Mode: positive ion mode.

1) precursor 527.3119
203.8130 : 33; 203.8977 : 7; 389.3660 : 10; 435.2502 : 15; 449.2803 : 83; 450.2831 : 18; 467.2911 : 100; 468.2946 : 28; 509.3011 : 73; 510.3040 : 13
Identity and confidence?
Neutral losses: H2O to 509.3011, C2H4O2 to 467.2911. Formula candidates: C30H43N2O6+ 0.92. Assuming C30H43N2O6+: peaks explained: 509.3011 C30H41N2O5+, 467.2911 C28H39N2O4+, 449.2803 C28H37N2O3+, 435.2502 C23H35N2O6+. Retention 1956 s.

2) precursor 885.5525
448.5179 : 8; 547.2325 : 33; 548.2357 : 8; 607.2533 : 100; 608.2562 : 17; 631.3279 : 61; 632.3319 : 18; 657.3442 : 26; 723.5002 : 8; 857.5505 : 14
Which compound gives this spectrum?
C55H73N4O6+; most likely C55H72N4O6 as [M+H]+. No structure assigned. Class: Tetrapyrroles and derivatives. (p = 0.75). Retention 2143 s.
Structure candidates for C55H72N4O6 [M+H]+, most likely first: Pheophytin-b, C=Cc1c(C)c2cc3nc(c4c5[nH]c(cc6nc(cc1[nH]2)C(C=O)=C6CC)c(C)c5C(=O)C4C(=O)OC)C(CCC(=O)OCC=C(C)CCCC(C)CCCC(C)CCCC(C)C)C3C: 0.09; C=CC1=C(C)c2cc3[nH]c(c4c5nc(cc6[nH]c(cc1n2)c(C=O)c6CC)C(C)=C5C(=O)C4C(=O)OC)C(CCC(=O)OCC=C(C)CCCC(C)CCCC(C)CCCC(C)C)C3C: 0.03; something else: 0.88
Peaks: 547.2325 C33H31N4O4+; 607.2533 C35H35N4O6+; 631.3279 C39H43N4O4+; 657.3442 C41H45N4O4+; 723.5002 C49H63N4O+ (loss of C6H10O5)

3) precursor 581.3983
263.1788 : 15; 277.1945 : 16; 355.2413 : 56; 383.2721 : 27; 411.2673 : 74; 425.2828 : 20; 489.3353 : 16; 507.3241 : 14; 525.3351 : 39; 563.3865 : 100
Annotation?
C40H53O3+; most likely C40H52O3 as [M+H]+. No structure assigned. Class: Prenol lipids. (p = 0.77). Retention 1779 s.
Peaks: 263.1788 C20H23+; 277.1945 C21H25+; 355.2413 C27H31+; 411.2673 C30H35O+ (loss of C10H18O2); 425.2828 C31H37O+ (loss of C9H16O2); 489.3353 C33H45O3+ (loss of C7H8); 525.3351 C36H45O3+ (loss of C4H8)

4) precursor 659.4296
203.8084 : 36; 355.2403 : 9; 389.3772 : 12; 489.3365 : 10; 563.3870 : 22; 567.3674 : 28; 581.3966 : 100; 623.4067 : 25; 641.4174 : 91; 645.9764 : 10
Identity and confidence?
Best ion formula, uncertain: C42H59O6+. A better scan would help confirm this. Retention 1932 s.

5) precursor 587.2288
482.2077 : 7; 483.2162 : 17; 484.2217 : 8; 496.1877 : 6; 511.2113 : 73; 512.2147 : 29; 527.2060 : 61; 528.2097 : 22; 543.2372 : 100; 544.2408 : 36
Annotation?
Unassigned. Retention 1978 s.

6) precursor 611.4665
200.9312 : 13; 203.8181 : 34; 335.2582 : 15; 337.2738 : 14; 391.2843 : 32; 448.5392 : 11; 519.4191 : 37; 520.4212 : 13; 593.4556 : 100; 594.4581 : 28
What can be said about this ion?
Best ion formula, uncertain: C39H63O5+. (p = 0.65). Retention 2286 s.
Peaks: 335.2582 C21H35O3+; 337.2738 C21H37O3+; 391.2843 C24H39O4+; 519.4191 C36H55O2+ (loss of C3H8O3); 593.4556 C39H61O4+ (loss of H2O)

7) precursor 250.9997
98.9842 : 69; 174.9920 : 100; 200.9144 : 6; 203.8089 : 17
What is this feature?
[M+H]+ of C6H13Cl2O4P; best candidate, uncertain: Bis-(1-chloro-2-propyl) phosphate, CC(CCl)OP(=O)(O)OC(C)CCl. A better scan would help confirm this. (p = 0.57). Retention 2449 s.
Structure candidates for C6H13Cl2O4P [M+H]+, most likely first: Bis-(1-chloro-2-propyl) phosphate, CC(CCl)OP(=O)(O)OC(C)CCl: 0.57; something else: 0.43

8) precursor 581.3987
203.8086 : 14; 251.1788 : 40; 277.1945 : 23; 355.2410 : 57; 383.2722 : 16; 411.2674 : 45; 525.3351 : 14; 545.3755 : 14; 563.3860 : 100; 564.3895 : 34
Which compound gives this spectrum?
C40H53O3+; most likely C40H52O3 as [M+H]+. No structure assigned. Class: Prenol lipids. (p = 0.76). Retention 1934 s.
Peaks: 251.1788 C19H23+; 277.1945 C21H25+; 355.2410 C27H31+; 383.2722 C29H35+ (loss of C11H18O3); 411.2674 C30H35O+ (loss of C10H18O2); 525.3351 C36H45O3+ (loss of C4H8)

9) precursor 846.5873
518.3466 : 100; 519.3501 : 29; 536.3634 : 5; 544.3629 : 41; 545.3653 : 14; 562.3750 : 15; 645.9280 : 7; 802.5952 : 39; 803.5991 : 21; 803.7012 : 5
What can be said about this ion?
Best ion formula, uncertain: C52H80NO8+. Retention 2001 s.
Peaks: 518.3466 C30H48NO6+; 544.3629 C32H50NO6+; 562.3750 C32H52NO7+

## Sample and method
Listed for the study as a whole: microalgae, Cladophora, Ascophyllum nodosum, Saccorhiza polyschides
Instrument: LTQ Orbitrap
Extract: ethyl acetate
Strain: CCAP 944-6
Material: microalgal culture extract
Title: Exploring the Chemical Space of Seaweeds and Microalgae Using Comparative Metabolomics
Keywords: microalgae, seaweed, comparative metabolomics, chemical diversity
